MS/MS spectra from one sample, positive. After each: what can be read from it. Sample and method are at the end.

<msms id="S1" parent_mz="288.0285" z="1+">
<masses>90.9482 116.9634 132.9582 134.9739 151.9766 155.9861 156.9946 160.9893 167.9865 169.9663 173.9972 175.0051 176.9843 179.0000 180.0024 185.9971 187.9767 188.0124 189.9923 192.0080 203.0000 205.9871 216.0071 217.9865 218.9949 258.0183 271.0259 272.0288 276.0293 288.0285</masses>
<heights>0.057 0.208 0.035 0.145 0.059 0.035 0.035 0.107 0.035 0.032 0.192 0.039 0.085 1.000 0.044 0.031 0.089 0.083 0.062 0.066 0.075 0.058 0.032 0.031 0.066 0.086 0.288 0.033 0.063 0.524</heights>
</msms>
Likely iron adduct ion: FeC10H16O6+. Confidence 0.79. tR 118 s.

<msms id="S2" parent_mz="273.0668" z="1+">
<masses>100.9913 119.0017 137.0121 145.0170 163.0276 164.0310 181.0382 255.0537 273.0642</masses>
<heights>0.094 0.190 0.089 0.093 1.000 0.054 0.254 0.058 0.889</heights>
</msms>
Candidate ion formulas, none certain: C7H18N2O5PS+ 0.14. tR 118 s.

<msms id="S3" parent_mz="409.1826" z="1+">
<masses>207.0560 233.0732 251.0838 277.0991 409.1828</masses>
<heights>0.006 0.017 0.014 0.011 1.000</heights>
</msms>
Tentative composition C16H34KO9+. Another ion of the same compound would help confirm this. tR 124 s.

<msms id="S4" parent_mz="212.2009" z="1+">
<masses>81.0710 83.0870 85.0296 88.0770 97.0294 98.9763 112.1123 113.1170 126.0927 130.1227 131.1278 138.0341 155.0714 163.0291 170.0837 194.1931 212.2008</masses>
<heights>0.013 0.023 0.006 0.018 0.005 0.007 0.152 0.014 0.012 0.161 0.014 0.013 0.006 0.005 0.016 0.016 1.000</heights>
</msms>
Tentative composition C13H26NO+. This spectrum alone may not be enough to confirm it. Confidence 0.84. tR 120 s.
Peaks: m/z 81.0710 C6H9+ | m/z 112.1123 C7H14N+ | m/z 130.1227 C7H16NO+ (loss of C6H10) | m/z 212.2008 precursor
Possible structures for C13H25NO [M+H]+ (probability): N-cyclohexyl-N-methylcyclohexanamine oxide, C[N+]([O-])(C1CCCCC1)C1CCCCC1 (in silico) (0.06) | 2-[cyclohexyl(methyl)amino]cyclohexan-1-ol, CN(C1CCCCC1)C1CCCCC1O (0.05) | other (0.89)

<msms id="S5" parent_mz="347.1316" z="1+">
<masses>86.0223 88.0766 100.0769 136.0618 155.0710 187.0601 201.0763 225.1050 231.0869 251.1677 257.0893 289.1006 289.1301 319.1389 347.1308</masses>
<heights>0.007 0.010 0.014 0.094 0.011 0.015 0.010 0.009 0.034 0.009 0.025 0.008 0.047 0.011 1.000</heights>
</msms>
Tentative composition C13H24NaO9+. tR 127 s.

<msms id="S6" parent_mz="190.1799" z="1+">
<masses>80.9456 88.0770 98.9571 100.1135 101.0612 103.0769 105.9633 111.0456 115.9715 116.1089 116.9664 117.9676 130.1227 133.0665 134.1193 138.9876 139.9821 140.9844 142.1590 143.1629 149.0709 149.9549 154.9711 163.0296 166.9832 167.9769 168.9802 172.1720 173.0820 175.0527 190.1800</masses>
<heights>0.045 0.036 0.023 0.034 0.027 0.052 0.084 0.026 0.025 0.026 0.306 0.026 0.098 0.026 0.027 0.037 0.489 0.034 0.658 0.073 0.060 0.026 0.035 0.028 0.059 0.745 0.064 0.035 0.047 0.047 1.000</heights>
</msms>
Ion C10H24NO2+, likely [M+H]+ of C10H23NO2; structure open. tR 125 s.

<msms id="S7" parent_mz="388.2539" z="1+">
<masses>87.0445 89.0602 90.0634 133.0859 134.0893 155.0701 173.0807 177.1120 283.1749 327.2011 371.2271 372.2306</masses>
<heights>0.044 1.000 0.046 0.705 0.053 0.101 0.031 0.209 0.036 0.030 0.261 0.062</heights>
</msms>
[M+NH4]+ of C16H34O9, probably Octaethylene glycol, OCCOCCOCCOCCOCCOCCOCCOCCO. Likely class: Organooxygen compounds. Confidence 0.90. tR 121 s.
Peaks: m/z 87.0445 C4H7O2+ | m/z 89.0602 C4H9O2+ | m/z 177.1120 C8H17O4+ | m/z 371.2271 C16H35O9+ (loss of NH3)
Possible structures for C16H34O9 [M+NH4]+ (probability): Octaethylene glycol, OCCOCCOCCOCCOCCOCCOCCOCCO (0.90) | other (0.10)

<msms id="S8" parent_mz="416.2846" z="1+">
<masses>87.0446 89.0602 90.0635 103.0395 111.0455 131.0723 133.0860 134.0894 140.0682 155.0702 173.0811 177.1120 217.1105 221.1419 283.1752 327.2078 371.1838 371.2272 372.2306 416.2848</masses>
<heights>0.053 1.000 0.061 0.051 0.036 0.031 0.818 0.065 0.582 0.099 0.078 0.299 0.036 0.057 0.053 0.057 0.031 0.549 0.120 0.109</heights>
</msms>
Ion C18H42NO9+, likely [M+NH4]+ of C18H38O9; structure open. Likely class: Organooxygen compounds. A better scan would help confirm this. Confidence 0.77. tR 124 s.
Peaks: m/z 87.0446 C4H7O2+ | m/z 89.0602 C4H9O2+ | m/z 103.0395 C4H7O3+ | m/z 177.1120 C8H17O4+ | m/z 283.1752 C12H27O7+ | m/z 371.2272 C16H35O9+ (loss of C2H7N) | m/z 416.2848 precursor
Possible structures for C18H38O9 [M+NH4]+ (probability): 3,6,9,12,15,18,21,24-octaoxahexacosan-1-ol, CCOCCOCCOCCOCCOCCOCCOCCOCCO (0.30) | other (0.70)

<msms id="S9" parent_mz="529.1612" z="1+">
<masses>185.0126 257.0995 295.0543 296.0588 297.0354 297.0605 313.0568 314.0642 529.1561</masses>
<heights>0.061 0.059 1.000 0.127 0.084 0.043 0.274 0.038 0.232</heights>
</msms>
Candidate ion formulas, none certain: C24H30N2NaO8S+ 0.18. tR 117 s.

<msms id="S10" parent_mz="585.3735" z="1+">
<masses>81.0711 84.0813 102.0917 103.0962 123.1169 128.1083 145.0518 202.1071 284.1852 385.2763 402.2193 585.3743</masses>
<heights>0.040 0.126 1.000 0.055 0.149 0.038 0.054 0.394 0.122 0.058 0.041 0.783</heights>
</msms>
Tentative composition C30H53N2O9+. Confidence 0.69. tR 119 s.
Peaks: m/z 84.0813 C5H10N+ | m/z 102.0917 C5H12NO+ | m/z 123.1169 C9H15+ | m/z 202.1071 C9H16NO4+ | m/z 284.1852 C15H26NO4+ | m/z 585.3743 precursor
Possible structures for C30H52N2O9 [M+H]+ (probability): CC1(C)CC(OC(=O)CCC(=O)OC2CC(C)(C)N(CCOC(=O)CCC(=O)O)C(C)(C)C2)CC(C)(C)N1CCO (in silico) (0.10) | other (0.90)

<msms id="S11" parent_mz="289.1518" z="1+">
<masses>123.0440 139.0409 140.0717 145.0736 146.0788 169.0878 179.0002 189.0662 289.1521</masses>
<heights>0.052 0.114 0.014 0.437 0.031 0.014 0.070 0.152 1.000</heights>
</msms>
Tentative composition C14H22N2NaO3+. Another ion of the same compound would help confirm this. Confidence 0.84. tR 124 s.
Peaks: m/z 123.0440 C7H7O2+ | m/z 145.0736 C7H10N2Na+ | m/z 289.1521 precursor

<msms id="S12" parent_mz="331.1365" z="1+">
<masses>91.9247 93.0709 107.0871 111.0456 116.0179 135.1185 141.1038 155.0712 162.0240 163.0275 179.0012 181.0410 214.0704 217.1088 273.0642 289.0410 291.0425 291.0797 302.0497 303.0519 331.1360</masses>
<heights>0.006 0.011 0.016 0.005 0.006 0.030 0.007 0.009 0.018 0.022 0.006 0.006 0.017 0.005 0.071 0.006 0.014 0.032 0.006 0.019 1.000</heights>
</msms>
Tentative composition C13H24NaO8+. Another ion of the same compound would help confirm this. tR 116 s.

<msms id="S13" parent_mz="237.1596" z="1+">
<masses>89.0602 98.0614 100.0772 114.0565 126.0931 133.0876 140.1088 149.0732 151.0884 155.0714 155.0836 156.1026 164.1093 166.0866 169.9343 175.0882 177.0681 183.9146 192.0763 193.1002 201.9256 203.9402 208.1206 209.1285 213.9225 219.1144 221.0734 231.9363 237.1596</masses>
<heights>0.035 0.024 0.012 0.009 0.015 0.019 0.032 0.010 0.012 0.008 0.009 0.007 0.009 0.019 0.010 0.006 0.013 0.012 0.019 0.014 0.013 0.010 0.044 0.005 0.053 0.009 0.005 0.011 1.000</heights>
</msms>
Tentative composition C13H21N2O2+. A better scan would help confirm this. tR 122 s.

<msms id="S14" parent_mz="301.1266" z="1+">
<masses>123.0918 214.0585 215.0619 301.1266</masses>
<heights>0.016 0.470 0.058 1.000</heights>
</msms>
Ion formula C12H22NaO7+; adduct and structure open. Another ion of the same compound would help confirm this. tR 119 s.

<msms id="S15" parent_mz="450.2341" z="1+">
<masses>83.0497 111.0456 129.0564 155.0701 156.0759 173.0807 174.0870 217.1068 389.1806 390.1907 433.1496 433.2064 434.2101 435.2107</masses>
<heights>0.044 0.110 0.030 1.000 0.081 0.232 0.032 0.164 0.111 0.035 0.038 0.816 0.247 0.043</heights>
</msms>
[M+NH4]+ of C20H32O10, probably 1,4,7,14,17,20-hexaoxacyclohexacosane-8,13,21,26-tetrone, O=C1CCCCC(=O)OCCOCCOC(=O)CCCCC(=O)OCCOCCO1. Likely class: Carboxylic acids and derivatives. Confidence 0.74. tR 117 s.
Peaks: m/z 83.0497 C5H7O+ | m/z 217.1068 C10H17O5+ | m/z 389.1806 C18H29O9+ (loss of C2H7NO) | m/z 433.2064 C20H33O10+ (loss of NH3)
Possible structures for C20H32O10 [M+NH4]+ (probability): 1,4,7,14,17,20-hexaoxacyclohexacosane-8,13,21,26-tetrone, O=C1CCCCC(=O)OCCOCCOC(=O)CCCCC(=O)OCCOCCO1 (0.74) | other (0.26)

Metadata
Species: Homo sapiens
Acquired on: Q Exactive
Study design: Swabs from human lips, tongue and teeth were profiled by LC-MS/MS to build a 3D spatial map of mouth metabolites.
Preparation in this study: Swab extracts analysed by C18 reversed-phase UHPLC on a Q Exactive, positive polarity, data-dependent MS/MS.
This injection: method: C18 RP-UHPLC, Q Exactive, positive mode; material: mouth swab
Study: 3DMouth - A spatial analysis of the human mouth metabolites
